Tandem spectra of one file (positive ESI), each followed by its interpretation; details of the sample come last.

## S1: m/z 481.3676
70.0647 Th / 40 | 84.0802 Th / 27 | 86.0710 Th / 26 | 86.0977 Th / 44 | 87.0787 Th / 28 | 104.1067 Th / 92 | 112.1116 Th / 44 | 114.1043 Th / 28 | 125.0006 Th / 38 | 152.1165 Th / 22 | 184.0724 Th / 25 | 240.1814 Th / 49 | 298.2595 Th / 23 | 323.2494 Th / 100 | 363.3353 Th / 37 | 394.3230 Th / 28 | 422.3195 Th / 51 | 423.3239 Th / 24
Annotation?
Fragments with one fitting formula: 112.1116 C7H14N+, 104.1067 C5H14NO+, 86.0977 C5H12N+, 84.0802 C5H10N+, 70.0647 C4H8N+. Commonly read as 104.1067 (choline), 84.0802 (lysine or pipecolate immonium), 70.0647 (proline immonium), though other structures fit. Elutes at 230 s.

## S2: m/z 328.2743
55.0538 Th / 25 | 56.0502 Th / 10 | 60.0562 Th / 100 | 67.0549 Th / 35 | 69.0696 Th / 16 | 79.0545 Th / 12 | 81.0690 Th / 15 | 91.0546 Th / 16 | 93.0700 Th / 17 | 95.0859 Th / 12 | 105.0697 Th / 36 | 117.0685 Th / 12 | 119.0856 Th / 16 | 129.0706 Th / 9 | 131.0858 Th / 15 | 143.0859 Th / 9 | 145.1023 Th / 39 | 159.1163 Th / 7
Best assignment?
Best ion formula, uncertain: C21H34N3+. Elutes at 242 s.
Peak formulas, by exact mass: 55.0538 = C4H7+; 56.0502 = C3H6N+; 67.0549 = C5H7+; 69.0696 = C5H9+; 79.0545 = C6H7+; 81.0690 = C6H9+; 91.0546 = C7H7+; 93.0700 = C7H9+; 95.0859 = C7H11+; 105.0697 = C8H9+; 117.0685 = C9H9+; 119.0856 = C9H11+; 129.0706 = C10H9+ (C11H25N3 lost); 131.0858 = C10H11+ (C11H23N3 lost); 143.0859 = C11H11+ (C10H23N3 lost); 145.1023 = C11H13+ (C10H21N3 lost); 159.1163 = C12H15+ (C9H19N3 lost)

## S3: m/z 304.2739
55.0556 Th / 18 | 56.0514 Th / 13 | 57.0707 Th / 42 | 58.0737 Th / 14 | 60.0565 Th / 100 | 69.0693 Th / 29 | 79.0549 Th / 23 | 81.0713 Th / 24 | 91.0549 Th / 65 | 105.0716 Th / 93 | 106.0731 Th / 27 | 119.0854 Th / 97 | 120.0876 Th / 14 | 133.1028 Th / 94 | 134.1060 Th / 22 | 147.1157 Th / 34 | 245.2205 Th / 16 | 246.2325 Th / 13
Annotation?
Ion C19H34N3+, likely [M+H]+ of C19H33N3; structure open. Elutes at 244 s.
Peak formulas, by exact mass: 55.0556 = C4H7+; 57.0707 = C4H9+; 69.0693 = C5H9+; 79.0549 = C6H7+; 91.0549 = C7H7+; 119.0854 = C9H11+ (C10H23N3 lost); 147.1157 = C11H15+ (C8H19N3 lost)

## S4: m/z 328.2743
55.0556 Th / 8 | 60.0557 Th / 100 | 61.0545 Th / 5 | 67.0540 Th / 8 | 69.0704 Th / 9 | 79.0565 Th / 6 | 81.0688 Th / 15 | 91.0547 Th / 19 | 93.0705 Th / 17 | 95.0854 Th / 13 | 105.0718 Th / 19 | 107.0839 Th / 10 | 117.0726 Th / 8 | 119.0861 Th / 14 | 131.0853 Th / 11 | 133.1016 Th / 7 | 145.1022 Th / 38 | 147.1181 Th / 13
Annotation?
Best ion formula, uncertain: C21H34N3+. Elutes at 276 s.
Peak formulas, by exact mass: 55.0556 = C4H7+; 67.0540 = C5H7+; 69.0704 = C5H9+; 81.0688 = C6H9+; 91.0547 = C7H7+; 93.0705 = C7H9+; 95.0854 = C7H11+; 107.0839 = C8H11+; 119.0861 = C9H11+; 131.0853 = C10H11+ (C11H23N3 lost); 133.1016 = C10H13+ (C11H21N3 lost); 145.1022 = C11H13+ (C10H21N3 lost); 147.1181 = C11H15+ (C10H19N3 lost)

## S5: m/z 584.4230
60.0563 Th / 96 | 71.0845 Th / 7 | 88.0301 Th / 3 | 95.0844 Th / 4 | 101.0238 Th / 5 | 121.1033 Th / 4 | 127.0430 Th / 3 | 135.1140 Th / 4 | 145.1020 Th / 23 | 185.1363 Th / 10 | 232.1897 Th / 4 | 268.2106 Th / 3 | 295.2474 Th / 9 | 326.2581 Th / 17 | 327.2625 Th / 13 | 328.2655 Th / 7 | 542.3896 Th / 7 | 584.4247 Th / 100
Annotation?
Fragments with one fitting formula: 145.1020 C11H13+, 71.0845 C5H11+. Elutes at 293 s.

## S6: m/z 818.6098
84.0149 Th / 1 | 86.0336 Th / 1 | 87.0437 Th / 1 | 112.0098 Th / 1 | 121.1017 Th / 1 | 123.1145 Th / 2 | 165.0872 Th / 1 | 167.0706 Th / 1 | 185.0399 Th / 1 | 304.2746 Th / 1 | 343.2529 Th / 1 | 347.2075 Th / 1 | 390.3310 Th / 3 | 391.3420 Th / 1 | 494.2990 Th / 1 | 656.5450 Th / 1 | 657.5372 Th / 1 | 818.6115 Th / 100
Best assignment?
Fragments with one fitting formula: 121.1017 C9H13+, 87.0437 C4H7O2+. Elutes at 295 s.

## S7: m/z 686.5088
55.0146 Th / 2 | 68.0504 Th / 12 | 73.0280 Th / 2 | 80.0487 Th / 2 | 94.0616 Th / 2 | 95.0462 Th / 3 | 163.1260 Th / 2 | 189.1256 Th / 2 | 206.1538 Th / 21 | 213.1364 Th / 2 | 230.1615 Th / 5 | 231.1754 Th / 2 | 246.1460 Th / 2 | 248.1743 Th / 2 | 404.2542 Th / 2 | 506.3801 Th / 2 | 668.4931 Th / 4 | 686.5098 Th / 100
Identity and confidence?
Fragments with one fitting formula: 73.0280 C3H5O2+, 68.0504 C4H6N+. Elutes at 311 s.

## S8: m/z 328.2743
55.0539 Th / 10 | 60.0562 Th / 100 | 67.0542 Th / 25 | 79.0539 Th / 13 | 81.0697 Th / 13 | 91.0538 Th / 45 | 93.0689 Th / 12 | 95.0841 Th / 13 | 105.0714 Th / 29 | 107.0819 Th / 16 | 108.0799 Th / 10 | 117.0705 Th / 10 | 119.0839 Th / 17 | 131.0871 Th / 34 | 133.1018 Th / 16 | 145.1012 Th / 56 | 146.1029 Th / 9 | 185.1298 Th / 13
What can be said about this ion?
Best ion formula, uncertain: C21H34N3+. Elutes at 320 s.
Peak formulas, by exact mass: 55.0539 = C4H7+; 67.0542 = C5H7+; 79.0539 = C6H7+; 81.0697 = C6H9+; 91.0538 = C7H7+; 93.0689 = C7H9+; 95.0841 = C7H11+; 108.0799 = C7H10N+; 117.0705 = C9H9+; 119.0839 = C9H11+; 133.1018 = C10H13+ (C11H21N3 lost); 145.1012 = C11H13+ (C10H21N3 lost)

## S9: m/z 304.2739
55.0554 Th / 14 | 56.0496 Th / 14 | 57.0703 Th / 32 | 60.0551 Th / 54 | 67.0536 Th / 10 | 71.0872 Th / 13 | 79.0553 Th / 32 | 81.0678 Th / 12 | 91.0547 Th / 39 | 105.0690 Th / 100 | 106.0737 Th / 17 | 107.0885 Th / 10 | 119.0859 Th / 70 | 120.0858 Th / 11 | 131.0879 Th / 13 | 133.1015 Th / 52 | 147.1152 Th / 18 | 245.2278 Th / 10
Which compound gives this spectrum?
Ion C19H34N3+, likely [M+H]+ of C19H33N3; structure open. Elutes at 331 s.
Peak formulas, by exact mass: 55.0554 = C4H7+; 56.0496 = C3H6N+; 57.0703 = C4H9+; 67.0536 = C5H7+; 79.0553 = C6H7+; 91.0547 = C7H7+; 105.0690 = C8H9+ (C11H25N3 lost); 119.0859 = C9H11+ (C10H23N3 lost); 133.1015 = C10H13+ (C9H21N3 lost); 147.1152 = C11H15+ (C8H19N3 lost); 245.2278 = C18H29+ (CH5N3 lost)

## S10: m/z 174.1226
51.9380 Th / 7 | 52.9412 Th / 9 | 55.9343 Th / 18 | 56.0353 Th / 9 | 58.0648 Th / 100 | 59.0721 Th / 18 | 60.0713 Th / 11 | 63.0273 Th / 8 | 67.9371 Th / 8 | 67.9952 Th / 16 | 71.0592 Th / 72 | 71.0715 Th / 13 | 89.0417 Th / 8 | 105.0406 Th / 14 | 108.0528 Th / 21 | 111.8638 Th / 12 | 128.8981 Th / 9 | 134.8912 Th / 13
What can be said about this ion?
Fragments with one fitting formula: 71.0592 C3H7N2+, 58.0648 C3H8N+. Elutes at 397 s.

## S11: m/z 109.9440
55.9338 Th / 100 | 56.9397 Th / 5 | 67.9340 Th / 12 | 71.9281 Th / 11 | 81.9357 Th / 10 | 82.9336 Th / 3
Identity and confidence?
Reads as inorganic or metal-containing ion. Elutes at 402 s.

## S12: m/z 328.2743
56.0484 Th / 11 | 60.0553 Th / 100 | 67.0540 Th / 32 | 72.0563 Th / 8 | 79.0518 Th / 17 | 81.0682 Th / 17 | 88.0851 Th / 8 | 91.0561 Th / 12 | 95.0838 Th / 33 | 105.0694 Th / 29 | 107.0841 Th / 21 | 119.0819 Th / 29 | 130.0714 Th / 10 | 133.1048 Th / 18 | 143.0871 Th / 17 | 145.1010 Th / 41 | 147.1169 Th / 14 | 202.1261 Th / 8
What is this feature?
Fragments with one fitting formula: 147.1169 C11H15+, 145.1010 C11H13+, 67.0540 C5H7+, 56.0484 C3H6N+. Elutes at 402 s.

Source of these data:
Study organism: Marine sponges, algae and tunicates
Study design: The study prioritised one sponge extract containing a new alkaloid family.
Run details: material: marine sponge n-BuOH extract; method: UPLC-QTOF MS/MS, Agilent 6545; extract: n-BuOH partition of EtOH extract
Study: Marine Specimens Lab
